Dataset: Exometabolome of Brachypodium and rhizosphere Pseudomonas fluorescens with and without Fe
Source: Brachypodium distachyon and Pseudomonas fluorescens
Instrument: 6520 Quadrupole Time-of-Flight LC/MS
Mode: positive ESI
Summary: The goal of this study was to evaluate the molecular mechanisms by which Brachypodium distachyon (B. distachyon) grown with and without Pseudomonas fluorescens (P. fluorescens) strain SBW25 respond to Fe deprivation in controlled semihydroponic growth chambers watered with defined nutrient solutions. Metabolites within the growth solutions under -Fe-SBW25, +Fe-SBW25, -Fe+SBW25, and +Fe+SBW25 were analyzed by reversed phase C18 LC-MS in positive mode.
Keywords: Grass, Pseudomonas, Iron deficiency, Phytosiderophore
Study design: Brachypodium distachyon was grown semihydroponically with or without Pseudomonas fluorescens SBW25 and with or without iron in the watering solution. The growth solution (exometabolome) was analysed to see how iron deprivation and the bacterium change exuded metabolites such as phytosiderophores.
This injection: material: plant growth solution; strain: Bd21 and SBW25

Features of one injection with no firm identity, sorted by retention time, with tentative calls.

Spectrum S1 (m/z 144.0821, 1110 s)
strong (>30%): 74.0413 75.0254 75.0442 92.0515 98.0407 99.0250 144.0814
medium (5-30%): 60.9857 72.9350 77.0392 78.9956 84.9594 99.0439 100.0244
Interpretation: Neutral losses: C2H7N to 99.0250, C2H6O to 98.0407. No confident formula. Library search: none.

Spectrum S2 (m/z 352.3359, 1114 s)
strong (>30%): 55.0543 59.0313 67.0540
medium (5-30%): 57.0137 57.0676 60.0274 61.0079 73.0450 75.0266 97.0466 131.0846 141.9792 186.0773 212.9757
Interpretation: Fragments with one fitting formula: 131.0846 C10H11+, 67.0540 C5H7+, 55.0543 C4H7+. No confident formula. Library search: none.

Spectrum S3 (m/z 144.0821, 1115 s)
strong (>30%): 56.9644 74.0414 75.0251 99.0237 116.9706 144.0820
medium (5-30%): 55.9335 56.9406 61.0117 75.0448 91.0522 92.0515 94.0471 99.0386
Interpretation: Neutral losses: C2H7N to 99.0237. No confident formula. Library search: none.

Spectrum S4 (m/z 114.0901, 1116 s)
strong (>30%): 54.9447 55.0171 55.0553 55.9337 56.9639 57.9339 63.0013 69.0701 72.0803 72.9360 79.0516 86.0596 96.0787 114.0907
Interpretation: Ion C6H12NO+, likely [M+H]+ of C6H11NO; structure open. Some main peaks are unassigned, so the spectrum may be mixed.

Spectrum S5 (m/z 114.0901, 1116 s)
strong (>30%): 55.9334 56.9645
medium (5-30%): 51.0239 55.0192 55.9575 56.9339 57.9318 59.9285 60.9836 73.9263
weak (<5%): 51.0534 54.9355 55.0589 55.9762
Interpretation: Likely inorganic or metal-containing ion.

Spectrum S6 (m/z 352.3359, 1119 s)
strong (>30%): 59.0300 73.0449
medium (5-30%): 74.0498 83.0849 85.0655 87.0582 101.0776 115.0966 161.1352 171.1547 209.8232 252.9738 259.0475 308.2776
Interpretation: Fragments with one fitting formula: 83.0849 C6H11+. No confident formula. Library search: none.

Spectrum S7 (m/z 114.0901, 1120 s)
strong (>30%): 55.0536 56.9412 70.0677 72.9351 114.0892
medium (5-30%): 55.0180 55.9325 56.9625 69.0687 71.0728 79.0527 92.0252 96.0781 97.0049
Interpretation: The ion is C6H12NO+. This scan alone may not settle the call.

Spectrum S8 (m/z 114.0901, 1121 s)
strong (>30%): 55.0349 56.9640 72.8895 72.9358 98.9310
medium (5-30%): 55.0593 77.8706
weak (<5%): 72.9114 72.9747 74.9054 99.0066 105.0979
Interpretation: Ion formula probably C6H12NO+. This scan alone may not settle the call. Some main peaks are unassigned, so the spectrum may be mixed.

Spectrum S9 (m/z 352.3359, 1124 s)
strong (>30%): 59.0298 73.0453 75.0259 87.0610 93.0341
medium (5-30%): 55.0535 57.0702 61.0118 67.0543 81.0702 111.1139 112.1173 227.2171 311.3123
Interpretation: Fragments with one fitting formula: 81.0702 C6H9+, 67.0543 C5H7+, 57.0702 C4H9+, 55.0535 C4H7+. No confident formula. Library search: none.

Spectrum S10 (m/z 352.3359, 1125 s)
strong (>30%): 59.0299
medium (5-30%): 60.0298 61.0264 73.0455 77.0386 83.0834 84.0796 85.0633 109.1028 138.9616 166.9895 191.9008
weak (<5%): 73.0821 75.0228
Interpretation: Fragments with one fitting formula: 84.0796 C5H10N+, 77.0386 C6H5+. No confident formula. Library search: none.

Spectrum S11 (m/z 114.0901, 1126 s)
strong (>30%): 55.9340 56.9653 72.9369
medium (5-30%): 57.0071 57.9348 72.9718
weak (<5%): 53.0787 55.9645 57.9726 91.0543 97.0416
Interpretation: Likely inorganic or metal-containing ion.

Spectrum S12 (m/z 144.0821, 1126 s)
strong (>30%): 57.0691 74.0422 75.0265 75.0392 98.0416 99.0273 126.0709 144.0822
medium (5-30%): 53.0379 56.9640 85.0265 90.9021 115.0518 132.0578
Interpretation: Neutral losses: H2O to 126.0709, C2H6O to 98.0416. Fragments with one fitting formula: 57.0691 C4H9+, 53.0379 C4H5+. No confident formula. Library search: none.

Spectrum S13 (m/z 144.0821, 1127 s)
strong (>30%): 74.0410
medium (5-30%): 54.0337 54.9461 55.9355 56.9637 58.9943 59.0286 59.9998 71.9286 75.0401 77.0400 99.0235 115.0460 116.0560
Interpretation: Neutral losses: C2H7N to 99.0235. Fragments with one fitting formula: 54.0337 C3H4N+. No confident formula. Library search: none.

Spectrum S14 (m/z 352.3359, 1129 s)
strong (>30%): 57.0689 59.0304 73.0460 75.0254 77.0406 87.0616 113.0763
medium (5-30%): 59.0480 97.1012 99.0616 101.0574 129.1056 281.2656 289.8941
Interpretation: Fragments with one fitting formula: 97.1012 C7H13+, 59.0480 C3H7O+, 57.0689 C4H9+. No confident formula. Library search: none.

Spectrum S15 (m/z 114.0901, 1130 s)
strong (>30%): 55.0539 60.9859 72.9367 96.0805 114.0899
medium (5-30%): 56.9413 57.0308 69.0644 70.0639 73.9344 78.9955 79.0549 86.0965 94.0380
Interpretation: Ion C6H12NO+, likely [M+H]+ of C6H11NO; structure open.

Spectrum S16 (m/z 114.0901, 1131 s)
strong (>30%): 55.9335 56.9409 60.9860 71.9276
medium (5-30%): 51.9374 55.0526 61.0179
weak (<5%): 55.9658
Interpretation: The ion is C6H12NO+. This scan alone may not settle the call. Some main peaks are unassigned, so the spectrum may be mixed.

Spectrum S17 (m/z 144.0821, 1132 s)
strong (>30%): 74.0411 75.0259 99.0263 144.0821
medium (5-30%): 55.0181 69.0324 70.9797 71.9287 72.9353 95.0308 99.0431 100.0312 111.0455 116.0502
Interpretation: Neutral losses: C2H4 to 116.0502. No confident formula. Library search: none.

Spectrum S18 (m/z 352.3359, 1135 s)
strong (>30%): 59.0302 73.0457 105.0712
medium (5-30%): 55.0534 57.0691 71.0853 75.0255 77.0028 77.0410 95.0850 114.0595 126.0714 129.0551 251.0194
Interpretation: Fragments with one fitting formula: 95.0850 C7H11+, 71.0853 C5H11+, 57.0691 C4H9+, 55.0534 C4H7+. No confident formula. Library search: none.

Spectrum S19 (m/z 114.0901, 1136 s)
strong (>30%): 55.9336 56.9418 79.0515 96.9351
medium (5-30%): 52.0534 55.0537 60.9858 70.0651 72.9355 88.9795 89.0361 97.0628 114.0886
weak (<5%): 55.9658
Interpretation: Ion C6H12NO+, likely [M+H]+ of C6H11NO; structure open. Some main peaks are unassigned, so the spectrum may be mixed.

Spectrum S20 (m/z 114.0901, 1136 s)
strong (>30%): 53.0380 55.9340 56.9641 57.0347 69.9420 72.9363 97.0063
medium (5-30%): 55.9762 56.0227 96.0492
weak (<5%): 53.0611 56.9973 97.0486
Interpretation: Ion formula probably C6H12NO+. This scan alone may not settle the call. Some main peaks are unassigned, so the spectrum may be mixed.

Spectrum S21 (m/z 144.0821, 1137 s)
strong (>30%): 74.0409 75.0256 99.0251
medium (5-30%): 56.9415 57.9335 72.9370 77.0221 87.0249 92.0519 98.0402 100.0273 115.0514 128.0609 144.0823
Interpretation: Neutral losses: C2H7N to 99.0251, C2H6O to 98.0402. No confident formula. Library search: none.

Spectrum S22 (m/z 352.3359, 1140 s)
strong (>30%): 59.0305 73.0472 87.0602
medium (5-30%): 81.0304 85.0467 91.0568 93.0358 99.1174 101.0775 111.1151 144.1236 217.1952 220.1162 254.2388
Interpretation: Fragments with one fitting formula: 111.1151 C8H15+. No confident formula. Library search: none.

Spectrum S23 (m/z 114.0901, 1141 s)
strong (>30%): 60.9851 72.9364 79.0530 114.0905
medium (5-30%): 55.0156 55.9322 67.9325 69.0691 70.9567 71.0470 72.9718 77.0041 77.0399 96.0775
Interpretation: The ion is C6H12NO+. Some main peaks are unassigned, so the spectrum may be mixed.

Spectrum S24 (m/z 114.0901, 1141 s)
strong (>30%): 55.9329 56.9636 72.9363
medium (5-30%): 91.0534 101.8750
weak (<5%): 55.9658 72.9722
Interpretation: Likely inorganic or metal-containing ion.

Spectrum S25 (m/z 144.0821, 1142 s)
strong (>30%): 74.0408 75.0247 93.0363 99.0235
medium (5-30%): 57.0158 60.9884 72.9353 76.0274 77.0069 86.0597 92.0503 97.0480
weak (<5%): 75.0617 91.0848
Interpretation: Neutral losses: C2H7N to 99.0235. No confident formula. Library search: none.

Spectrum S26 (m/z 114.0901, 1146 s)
strong (>30%): 55.0535 [C4H7+ (C2H5NO lost)] 70.0647 [C4H8N+ (C2H4O lost)] 114.0899 [precursor]
medium (5-30%): 55.0170 [C3H3O+ (C3H9N lost)] 57.9352 68.0490 [C4H6N+ (C2H6O lost)] 72.0792 [C4H10N+ (C2H2O lost)] 72.9364 79.0519 86.0946 87.1005 92.0252 97.0635 [C6H9O+ (NH3 lost)] 108.9569
Interpretation: Ion formula probably C6H12NO+.

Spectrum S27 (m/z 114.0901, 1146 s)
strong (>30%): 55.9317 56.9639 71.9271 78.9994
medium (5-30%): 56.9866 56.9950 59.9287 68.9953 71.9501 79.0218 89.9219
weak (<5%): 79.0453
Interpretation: Ion formula probably C6H12NO+. This scan alone may not settle the call. Some main peaks are unassigned, so the spectrum may be mixed.

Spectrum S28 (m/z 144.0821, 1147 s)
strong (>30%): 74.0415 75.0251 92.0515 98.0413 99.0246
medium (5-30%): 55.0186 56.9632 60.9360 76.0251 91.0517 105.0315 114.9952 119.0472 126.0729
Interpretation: Neutral losses: C2H7N to 99.0246, C2H6O to 98.0413. No confident formula. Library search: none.

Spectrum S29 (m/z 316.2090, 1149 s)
strong (>30%): 102.0902 [C5H12NO+]
medium (5-30%): 62.0585 [C2H8NO+] 87.0438 [C4H7O2+] 95.0848 [C7H11+] 103.0951 112.1116 [C7H14N+] 123.1146 128.1025 135.0773 141.0884 186.9199 238.9937 269.9607 316.2092 [precursor]
Interpretation: Ion C16H30NO5+, likely [M+H]+ of C16H29NO5; structure open. This scan alone may not settle the call.
